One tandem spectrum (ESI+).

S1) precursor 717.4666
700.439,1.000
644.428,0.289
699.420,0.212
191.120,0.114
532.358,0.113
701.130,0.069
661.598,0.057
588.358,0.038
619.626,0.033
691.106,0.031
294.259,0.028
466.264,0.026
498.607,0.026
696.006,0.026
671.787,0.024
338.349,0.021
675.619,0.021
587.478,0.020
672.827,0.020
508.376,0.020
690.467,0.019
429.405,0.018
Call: Mass differences fit NH3 to 700.439. Candidate ion formulas, none certain: C40H65N2O9+ (score 0.19, explains 58%); C42H61N4O6+ (score 0.13, explains 58%). Retention 35.6 min.

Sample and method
Sample origin: Mus musculus
Instrument: LTQ Orbitrap Velos
Preparation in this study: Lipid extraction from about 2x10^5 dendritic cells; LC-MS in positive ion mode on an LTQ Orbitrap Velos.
Method: lipidomics, positive mode, LTQ Orbitrap Velos
Treatment: mock inoculum
Material: dendritic cells
Time: 8 h
Project: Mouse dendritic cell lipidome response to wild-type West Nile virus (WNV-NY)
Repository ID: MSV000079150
